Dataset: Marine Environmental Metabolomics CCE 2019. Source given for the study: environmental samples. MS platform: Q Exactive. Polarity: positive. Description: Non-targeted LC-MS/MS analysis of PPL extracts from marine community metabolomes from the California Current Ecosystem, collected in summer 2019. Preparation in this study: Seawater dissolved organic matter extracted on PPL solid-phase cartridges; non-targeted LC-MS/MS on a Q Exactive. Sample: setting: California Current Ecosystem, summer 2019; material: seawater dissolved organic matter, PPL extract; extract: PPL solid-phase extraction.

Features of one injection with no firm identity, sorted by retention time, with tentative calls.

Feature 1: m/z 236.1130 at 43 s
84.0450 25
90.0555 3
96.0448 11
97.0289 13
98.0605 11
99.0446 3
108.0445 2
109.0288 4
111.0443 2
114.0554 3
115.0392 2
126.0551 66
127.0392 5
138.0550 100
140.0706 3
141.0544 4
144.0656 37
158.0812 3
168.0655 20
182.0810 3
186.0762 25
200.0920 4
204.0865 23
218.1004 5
Likely Methyl 2-acetamido-2-deoxy-glucopyranoside, COC1OC(CO)C(O)C(O)C1NC(C)=O or a close isomer (C9H17NO6, [M+H]+). Class: Organooxygen compounds. Confidence 0.78.
Assigned peaks: 204.0865: C8H14NO5+ (loss of CH4O); 186.0762: C8H12NO4+ (loss of CH6O2); 168.0655: C8H10NO3+ (loss of CH8O3); 144.0656: C6H10NO3+ (loss of C3H8O3); 141.0544: C7H9O3+ (loss of C2H9NO3); 138.0550: C7H8NO2+ (loss of C2H10O4); 127.0392: C6H7O3+; 126.0551: C6H8NO2+; 109.0288: C6H5O2+; 98.0605: C5H8NO+; 97.0289: C5H5O2+; 96.0448: C5H6NO+; 84.0450: C4H6NO+

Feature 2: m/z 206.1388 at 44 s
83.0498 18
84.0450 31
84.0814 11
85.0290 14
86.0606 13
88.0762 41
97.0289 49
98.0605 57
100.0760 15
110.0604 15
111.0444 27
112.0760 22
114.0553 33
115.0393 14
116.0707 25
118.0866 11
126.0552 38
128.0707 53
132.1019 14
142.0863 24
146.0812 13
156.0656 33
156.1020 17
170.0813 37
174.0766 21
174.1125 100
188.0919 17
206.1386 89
Tentatively 4-(dimethylamino)-2-methoxy-6-methyloxane-3,5-diol, COC1OC(C)C(O)C(N(C)C)C1O or a related isomer (C9H19NO4, [M+H]+). Confidence 0.51.
Ranked candidates for C9H19NO4 [M+H]+: 4-(dimethylamino)-2-methoxy-6-methyloxane-3,5-diol, COC1OC(C)C(O)C(N(C)C)C1O, p=0.18; not listed, p=0.82
Assigned peaks: 206.1386: C9H20NO4+ (precursor); 174.1125: C8H16NO3+ (loss of CH4O); 156.1020: C8H14NO2+ (loss of CH6O2); 146.0812: C6H12NO3+ (loss of C3H8O); 142.0863: C7H12NO2+ (loss of C2H8O2); 132.1019: C6H14NO2+ (loss of C3H6O2); 128.0707: C6H10NO2+ (loss of C3H10O2); 126.0552: C6H8NO2+ (loss of C3H12O2); 118.0866: C5H12NO2+ (loss of C4H8O2); 116.0707: C5H10NO2+ (loss of C4H10O2); 112.0760: C6H10NO+ (loss of C3H10O3); 111.0444: C6H7O2+ (loss of C3H13NO2); 110.0604: C6H8NO+ (loss of C3H12O3); 100.0760: C5H10NO+; 98.0605: C5H8NO+; 97.0289: C5H5O2+; 88.0762: C4H10NO+; 86.0606: C4H8NO+; 85.0290: C4H5O2+; 84.0814: C5H10N+; 84.0450: C4H6NO+; 83.0498: C5H7O+

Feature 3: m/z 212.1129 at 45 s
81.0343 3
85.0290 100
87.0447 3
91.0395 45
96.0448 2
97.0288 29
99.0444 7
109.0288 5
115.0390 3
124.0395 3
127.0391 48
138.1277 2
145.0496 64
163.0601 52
Tentatively Methyl beta-galactoside, COC1OC(CO)C(O)C(O)C1O or a related isomer (C7H14O6, [M+NH4]+). Confidence 0.51.
Ranked candidates for C7H14O6 [M+NH4]+: Methyl beta-galactoside, COC1OC(CO)C(O)C(O)C1O, p=0.51; 1-(5-hydroxy-4-methoxy-1,3-dioxan-2-yl)ethane-1,2-diol, COC1OC(C(O)CO)OCC1O, p=0.11; not listed, p=0.38
Assigned peaks: 163.0601: C6H11O5+ (loss of CH7NO); 145.0496: C6H9O4+ (loss of CH9NO2); 127.0391: C6H7O3+ (loss of CH11NO3); 109.0288: C6H5O2+; 99.0444: C5H7O2+; 97.0288: C5H5O2+; 91.0395: C3H7O3+; 85.0290: C4H5O2+

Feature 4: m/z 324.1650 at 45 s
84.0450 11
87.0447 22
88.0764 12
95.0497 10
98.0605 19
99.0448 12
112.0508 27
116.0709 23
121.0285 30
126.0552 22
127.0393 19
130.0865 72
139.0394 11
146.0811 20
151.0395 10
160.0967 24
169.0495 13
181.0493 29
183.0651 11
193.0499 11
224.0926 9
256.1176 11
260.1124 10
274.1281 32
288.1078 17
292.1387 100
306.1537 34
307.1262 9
C13H26NO8+; most likely C13H25NO8 as [M+H]+. No structure assigned. Confidence 0.95.
Assigned peaks: 224.0926: C11H14NO4+; 193.0499: C10H9O4+; 169.0495: C8H9O4+; 160.0967: C7H14NO3+; 151.0395: C8H7O3+; 146.0811: C6H12NO3+; 139.0394: C7H7O3+; 130.0865: C6H12NO2+; 127.0393: C6H7O3+; 126.0552: C6H8NO2+; 121.0285: C7H5O2+; 116.0709: C5H10NO2+; 99.0448: C5H7O2+; 98.0605: C5H8NO+; 95.0497: C6H7O+; 88.0764: C4H10NO+; 87.0447: C4H7O2+; 84.0450: C4H6NO+

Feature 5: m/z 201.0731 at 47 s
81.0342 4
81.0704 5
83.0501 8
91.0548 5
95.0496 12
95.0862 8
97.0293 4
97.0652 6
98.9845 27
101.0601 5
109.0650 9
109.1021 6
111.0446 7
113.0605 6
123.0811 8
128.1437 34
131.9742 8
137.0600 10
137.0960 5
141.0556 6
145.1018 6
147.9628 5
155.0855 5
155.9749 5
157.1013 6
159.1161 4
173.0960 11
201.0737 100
Tentative composition C7H14NaO5+. This scan alone may not settle the call.

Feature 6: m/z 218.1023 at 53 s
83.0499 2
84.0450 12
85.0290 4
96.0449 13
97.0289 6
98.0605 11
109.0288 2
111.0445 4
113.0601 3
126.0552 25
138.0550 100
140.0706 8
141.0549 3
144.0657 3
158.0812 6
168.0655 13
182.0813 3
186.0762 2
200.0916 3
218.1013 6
Tentatively COC1C(CO)OC(O)C(NC(C)=O)C1O or a related isomer (C9H17NO6, [M+H-H2O]+). Class: Organooxygen compounds. Confidence 0.50.
Ranked candidates for C9H17NO6 [M+H-H2O]+: COC1C(CO)OC(O)C(NC(C)=O)C1O, p=0.16; COC1C(O)C(CO)OC(O)C1NC(C)=O, p=0.16; COCC1OC(O)C(NC(C)=O)C(O)C1O, p=0.09; Methyl 2-acetamido-2-deoxy-glucopyranoside, COC1OC(CO)C(O)C(O)C1NC(C)=O, p=0.07; not listed, p=0.52
Assigned peaks: 218.1013: C9H16NO5+ (precursor); 168.0655: C8H10NO3+ (loss of CH6O2); 158.0812: C7H12NO3+ (loss of C2H4O2); 140.0706: C7H10NO2+ (loss of C2H6O3); 138.0550: C7H8NO2+ (loss of C2H8O3); 126.0552: C6H8NO2+ (loss of C3H8O3); 111.0445: C6H7O2+; 98.0605: C5H8NO+; 97.0289: C5H5O2+; 96.0449: C5H6NO+; 85.0290: C4H5O2+; 84.0450: C4H6NO+

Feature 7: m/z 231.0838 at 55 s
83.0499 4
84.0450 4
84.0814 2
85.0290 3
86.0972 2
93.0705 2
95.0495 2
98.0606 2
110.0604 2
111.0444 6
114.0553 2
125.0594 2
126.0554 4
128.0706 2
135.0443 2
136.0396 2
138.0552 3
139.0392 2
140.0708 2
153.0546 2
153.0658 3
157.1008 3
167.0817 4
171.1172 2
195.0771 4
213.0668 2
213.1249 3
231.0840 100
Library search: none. Formula candidates: C6H11N6O4+ (51% of fragment height). Small ions: 171.1172 C13H15+, 167.0817 C8H11N2O2+, 153.0658 C7H9N2O2+, 140.0708 C7H10NO2+, 138.0552 C7H8NO2+, 128.0706 C6H10NO2+, 126.0554 C6H8NO2+, 114.0553 C5H8NO2+, 110.0604 C6H8NO+, 98.0606 C5H8NO+, 95.0495 C6H7O+, 93.0705 C7H9+, 84.0814 C5H10N+.

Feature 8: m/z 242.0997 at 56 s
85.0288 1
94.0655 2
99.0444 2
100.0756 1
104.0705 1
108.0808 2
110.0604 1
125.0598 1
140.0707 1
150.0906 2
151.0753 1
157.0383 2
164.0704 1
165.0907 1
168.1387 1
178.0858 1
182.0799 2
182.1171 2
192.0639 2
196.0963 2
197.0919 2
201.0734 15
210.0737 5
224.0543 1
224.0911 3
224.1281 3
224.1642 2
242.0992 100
Tentative composition C9H17NNaO5+. Confidence 0.57.
Assigned peaks: 242.0992: C9H17NNaO5+ (precursor); 210.0737: C8H13NNaO4+ (loss of CH4O); 201.0734: C7H14NaO5+ (loss of C2H3N); 182.0799: C7H13NNaO3+ (loss of C2H4O2); 164.0704: C9H10NO2+ (loss of H7NaO3); 151.0753: C9H11O2+ (loss of H6NNaO3); 140.0707: C7H10NO2+; 125.0598: C7H9O2+; 110.0604: C6H8NO+; 108.0808: C7H10N+; 104.0705: C4H10NO2+; 100.0756: C5H10NO+; 99.0444: C5H7O2+; 94.0655: C6H8N+; 85.0288: C4H5O2+
